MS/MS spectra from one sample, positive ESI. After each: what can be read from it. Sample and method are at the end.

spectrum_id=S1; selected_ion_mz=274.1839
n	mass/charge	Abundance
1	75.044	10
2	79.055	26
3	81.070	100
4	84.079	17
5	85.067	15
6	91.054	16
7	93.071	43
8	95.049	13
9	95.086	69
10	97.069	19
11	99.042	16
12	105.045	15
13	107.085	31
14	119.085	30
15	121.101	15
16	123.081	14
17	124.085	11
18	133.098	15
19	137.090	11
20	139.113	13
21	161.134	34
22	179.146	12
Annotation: Formula candidates: C14H28NO2S+ 0.50. By mass alone: 139.113 C9H15O+, 95.086 C7H11+, 93.071 C7H9+, 81.070 C6H9+, 75.044 C3H7O2+. It comes off at 150 s.

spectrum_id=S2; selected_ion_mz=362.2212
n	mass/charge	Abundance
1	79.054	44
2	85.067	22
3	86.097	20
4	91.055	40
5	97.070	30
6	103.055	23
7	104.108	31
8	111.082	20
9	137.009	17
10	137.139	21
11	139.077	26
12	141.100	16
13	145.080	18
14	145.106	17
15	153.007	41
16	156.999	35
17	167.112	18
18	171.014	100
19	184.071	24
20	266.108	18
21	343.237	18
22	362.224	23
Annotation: By mass alone: 139.077 C8H11O2+, 104.108 C5H14NO+, 103.055 C8H7+, 91.055 C7H7+, 86.097 C5H12N+. It comes off at 164 s.

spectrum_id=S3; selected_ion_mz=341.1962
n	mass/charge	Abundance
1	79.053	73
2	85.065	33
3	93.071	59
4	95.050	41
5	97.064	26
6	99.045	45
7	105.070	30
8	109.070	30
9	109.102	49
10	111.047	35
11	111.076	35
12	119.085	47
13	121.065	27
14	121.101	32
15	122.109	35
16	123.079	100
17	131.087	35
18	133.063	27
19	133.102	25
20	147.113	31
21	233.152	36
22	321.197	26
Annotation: Tentative composition C18H29O6+. (p = 0.58). It comes off at 153 s.
Annotated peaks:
  79.053 C6H7+
  85.065 C5H9O+
  93.071 C7H9+
  95.050 C6H7O+
  97.064 C6H9O+
  99.045 C5H7O2+
  105.070 C8H9+
  109.102 C8H13+
  119.085 C9H11+
  121.065 C8H9O+
  121.101 C9H13+
  123.079 C8H11O+
  133.102 C10H13+
  233.152 C15H21O2+

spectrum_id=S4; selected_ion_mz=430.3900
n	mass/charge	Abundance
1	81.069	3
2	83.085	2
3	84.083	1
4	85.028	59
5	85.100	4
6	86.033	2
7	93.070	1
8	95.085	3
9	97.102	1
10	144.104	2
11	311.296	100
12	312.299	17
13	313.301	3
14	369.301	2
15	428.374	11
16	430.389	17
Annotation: Tentative composition C25H52NO4+. (p = 0.87). It comes off at 201 s.
Candidates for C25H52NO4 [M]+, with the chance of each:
  bis(2-hydroxyethyl)-methyl-(2-octadecanoyloxyethyl)azanium, CCCCCCCCCCCCCCCCCC(=O)OCC[N+](C)(CCO)CCO, p=0.45
  not listed, p=0.55
Annotated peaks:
  85.028 C4H5O2+
  311.296 C20H39O2+
  430.389 C25H52NO4+ (precursor)

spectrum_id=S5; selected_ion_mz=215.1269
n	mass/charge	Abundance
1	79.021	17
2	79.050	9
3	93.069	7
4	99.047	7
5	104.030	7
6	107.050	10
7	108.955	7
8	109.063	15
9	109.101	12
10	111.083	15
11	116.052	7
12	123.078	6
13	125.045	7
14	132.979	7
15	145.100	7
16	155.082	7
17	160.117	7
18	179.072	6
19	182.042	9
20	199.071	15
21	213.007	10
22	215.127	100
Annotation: No annotation. It comes off at 138 s.

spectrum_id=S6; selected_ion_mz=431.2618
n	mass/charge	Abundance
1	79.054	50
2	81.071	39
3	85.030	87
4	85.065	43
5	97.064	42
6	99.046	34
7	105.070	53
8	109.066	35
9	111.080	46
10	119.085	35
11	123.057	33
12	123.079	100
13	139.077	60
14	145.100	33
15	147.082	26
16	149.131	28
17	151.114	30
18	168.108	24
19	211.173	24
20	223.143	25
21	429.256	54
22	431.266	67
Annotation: By mass alone: 109.066 C7H9O+, 105.070 C8H9+, 99.046 C5H7O2+, 85.030 C4H5O2+, 81.071 C6H9+. It comes off at 159 s.

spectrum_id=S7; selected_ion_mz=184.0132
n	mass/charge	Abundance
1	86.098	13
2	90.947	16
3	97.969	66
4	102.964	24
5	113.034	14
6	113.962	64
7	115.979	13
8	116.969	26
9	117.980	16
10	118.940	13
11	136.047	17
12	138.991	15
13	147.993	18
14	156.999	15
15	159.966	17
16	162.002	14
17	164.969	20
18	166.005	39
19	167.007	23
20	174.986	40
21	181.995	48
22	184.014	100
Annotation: Mass differences fit 2 H2O to 147.993, CH3NO to 138.991. It comes off at 26 s.

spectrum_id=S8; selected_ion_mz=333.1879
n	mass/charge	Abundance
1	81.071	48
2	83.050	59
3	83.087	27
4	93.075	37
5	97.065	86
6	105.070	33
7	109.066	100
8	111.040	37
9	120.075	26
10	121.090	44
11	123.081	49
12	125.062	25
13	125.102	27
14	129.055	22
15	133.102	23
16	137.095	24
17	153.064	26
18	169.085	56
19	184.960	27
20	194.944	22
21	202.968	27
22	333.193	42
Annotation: By mass alone: 133.102 C10H13+, 109.066 C7H9O+, 105.070 C8H9+, 83.087 C6H11+, 81.071 C6H9+. It comes off at 140 s.

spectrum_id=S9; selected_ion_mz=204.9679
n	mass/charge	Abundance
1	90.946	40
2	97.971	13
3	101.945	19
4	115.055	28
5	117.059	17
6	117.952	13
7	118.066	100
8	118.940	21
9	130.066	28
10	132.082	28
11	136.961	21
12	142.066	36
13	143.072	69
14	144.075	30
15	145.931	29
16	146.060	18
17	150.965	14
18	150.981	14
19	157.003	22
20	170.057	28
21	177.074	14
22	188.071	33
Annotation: No annotation. It comes off at 107 s.

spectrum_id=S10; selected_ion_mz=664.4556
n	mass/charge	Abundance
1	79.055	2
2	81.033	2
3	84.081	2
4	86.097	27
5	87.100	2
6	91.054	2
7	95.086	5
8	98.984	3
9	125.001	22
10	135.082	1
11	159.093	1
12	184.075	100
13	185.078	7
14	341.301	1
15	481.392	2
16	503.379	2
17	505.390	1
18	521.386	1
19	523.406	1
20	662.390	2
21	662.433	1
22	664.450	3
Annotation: Probably PC 26:1;O, C34H66NO9P, as [M+H]+. (p = 0.76). It comes off at 222 s.
Annotated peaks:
  86.097 C5H12N+
  95.086 C7H11+
  664.450 C34H67NO9P+ (precursor)

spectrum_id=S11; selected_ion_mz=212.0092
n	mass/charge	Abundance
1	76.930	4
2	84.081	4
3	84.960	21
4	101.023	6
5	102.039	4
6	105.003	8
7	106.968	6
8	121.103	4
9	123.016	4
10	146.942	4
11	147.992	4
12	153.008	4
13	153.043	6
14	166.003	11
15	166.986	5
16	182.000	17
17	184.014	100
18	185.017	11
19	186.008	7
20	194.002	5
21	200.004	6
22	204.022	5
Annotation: Mass differences fit CO to 184.014, CH2O to 182.000, CH2O2 to 166.003. It comes off at 23 s.

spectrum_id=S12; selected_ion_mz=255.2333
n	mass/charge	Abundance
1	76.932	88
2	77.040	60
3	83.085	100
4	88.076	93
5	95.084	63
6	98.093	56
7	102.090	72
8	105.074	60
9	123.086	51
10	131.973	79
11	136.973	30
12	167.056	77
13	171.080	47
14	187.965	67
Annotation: The ion is C16H31O2+. This scan alone may not settle the call. Much of the strong signal is not assigned to this ion. It comes off at 224 s.

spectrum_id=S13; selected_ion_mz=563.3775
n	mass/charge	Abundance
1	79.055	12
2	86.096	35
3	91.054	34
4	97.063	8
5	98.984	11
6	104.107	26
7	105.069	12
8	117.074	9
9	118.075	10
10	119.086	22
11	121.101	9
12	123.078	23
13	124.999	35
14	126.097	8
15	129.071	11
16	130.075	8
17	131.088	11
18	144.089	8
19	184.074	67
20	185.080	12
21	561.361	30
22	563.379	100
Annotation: By mass alone: 119.086 C9H11+, 104.107 C5H14NO+, 86.096 C5H12N+, 79.055 C6H7+. It comes off at 160 s.

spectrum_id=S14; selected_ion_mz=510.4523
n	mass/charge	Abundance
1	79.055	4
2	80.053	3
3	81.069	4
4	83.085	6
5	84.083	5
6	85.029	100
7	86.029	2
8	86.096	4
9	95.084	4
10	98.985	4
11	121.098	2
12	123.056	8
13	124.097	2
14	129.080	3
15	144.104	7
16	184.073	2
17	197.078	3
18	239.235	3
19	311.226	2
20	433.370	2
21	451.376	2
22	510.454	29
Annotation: The ion is C31H60NO4+. This scan alone may not settle the call. (p = 0.93). It comes off at 244 s.
Annotated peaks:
  83.085 C6H11+
  85.029 C4H5O2+
  86.096 C5H12N+
  95.084 C7H11+
  510.454 C31H60NO4+ (precursor)

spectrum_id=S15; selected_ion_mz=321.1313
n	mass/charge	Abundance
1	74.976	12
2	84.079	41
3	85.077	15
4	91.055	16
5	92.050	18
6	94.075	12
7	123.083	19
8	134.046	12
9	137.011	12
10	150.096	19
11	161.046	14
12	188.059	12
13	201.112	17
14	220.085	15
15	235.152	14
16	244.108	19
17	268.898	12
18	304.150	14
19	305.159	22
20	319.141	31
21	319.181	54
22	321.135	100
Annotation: By mass alone: 92.050 C6H6N+, 91.055 C7H7+, 85.077 C4H9N2+, 84.079 C5H10N+. It comes off at 136 s.

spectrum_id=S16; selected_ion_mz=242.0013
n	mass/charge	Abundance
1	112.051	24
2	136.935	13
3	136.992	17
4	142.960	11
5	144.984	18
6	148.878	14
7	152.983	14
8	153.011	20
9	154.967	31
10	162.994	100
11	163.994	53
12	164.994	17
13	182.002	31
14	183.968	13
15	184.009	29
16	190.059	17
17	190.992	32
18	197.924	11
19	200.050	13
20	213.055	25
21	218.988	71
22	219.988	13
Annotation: Likely inorganic or metal-containing ion. This scan alone may not settle the call. (p = 0.77). It comes off at 23 s.

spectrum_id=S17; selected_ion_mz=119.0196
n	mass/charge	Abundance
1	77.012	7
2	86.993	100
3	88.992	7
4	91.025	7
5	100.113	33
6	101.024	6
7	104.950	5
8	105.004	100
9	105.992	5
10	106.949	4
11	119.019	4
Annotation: Mass differences fit CH4O to 86.993. It comes off at 23 s.

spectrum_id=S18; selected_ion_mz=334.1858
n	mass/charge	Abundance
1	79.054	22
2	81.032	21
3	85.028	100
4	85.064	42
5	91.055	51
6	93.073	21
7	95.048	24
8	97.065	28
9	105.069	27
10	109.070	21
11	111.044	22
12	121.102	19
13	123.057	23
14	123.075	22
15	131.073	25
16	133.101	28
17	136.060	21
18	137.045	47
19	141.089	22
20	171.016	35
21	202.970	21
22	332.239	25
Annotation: Tentative composition C15H28NO7+. The call may need more than this one scan. (p = 0.53). It comes off at 151 s.
Annotated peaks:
  79.054 C6H7+
  81.032 C5H5O+
  85.028 C4H5O2+
  85.064 C5H9O+
  91.055 C7H7+
  97.065 C6H9O+
  105.069 C8H9+
  111.044 C6H7O2+
  121.102 C9H13+
  133.101 C10H13+
  137.045 C4H9O5+

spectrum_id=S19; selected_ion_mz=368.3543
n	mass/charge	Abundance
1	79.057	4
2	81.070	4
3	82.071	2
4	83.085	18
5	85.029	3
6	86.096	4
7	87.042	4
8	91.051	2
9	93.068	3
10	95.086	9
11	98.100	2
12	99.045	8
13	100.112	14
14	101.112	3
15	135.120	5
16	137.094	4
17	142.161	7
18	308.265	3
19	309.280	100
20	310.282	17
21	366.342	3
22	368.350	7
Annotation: Tentative composition C23H46NO2+. This scan alone may not settle the call. (p = 0.80). It comes off at 195 s.
Annotated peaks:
  83.085 C6H11+
  86.096 C5H12N+
  95.086 C7H11+
  99.045 C5H7O2+
  100.112 C6H14N+
  309.280 C20H37O2+
  368.350 C23H46NO2+ (precursor)

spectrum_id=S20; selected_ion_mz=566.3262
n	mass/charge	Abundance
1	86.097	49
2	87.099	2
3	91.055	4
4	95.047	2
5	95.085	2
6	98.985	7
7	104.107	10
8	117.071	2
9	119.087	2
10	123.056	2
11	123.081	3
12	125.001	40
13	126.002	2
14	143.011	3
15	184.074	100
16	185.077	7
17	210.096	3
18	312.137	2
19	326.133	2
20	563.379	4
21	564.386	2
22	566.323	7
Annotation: Tentative composition C30H49NO7P+. (p = 0.51). It comes off at 167 s.
Annotated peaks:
  86.097 C5H12N+
  98.985 H4O4P+
  104.107 C5H14NO+
  566.323 C30H49NO7P+ (precursor)

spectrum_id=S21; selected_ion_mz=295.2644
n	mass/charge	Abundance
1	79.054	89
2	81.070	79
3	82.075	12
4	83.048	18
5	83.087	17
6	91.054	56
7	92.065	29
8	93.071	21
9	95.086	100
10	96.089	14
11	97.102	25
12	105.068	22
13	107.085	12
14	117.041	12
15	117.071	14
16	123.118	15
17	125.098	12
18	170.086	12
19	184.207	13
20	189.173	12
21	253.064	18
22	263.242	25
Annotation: Tentative composition C19H35O2+. (p = 0.90). It comes off at 278 s.
Annotated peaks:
  79.054 C6H7+
  81.070 C6H9+
  83.048 C5H7O+
  83.087 C6H11+
  91.054 C7H7+
  93.071 C7H9+
  95.086 C7H11+
  97.102 C7H13+
  107.085 C8H11+
  117.071 C9H9+
  123.118 C9H15+

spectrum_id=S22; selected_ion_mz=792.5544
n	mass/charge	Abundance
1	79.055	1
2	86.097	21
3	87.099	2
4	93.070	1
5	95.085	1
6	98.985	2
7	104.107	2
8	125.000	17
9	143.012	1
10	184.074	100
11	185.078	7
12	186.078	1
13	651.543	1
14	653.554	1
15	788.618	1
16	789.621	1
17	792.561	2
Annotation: Tentative composition C45H79NO8P+. This scan alone may not settle the call. (p = 0.86). It comes off at 309 s.
Annotated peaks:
  86.097 C5H12N+
  792.561 C45H79NO8P+ (precursor)

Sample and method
Organism: Mus musculus
Acquired on: maXis
Health: uninfected control
Material: heart tissue
Data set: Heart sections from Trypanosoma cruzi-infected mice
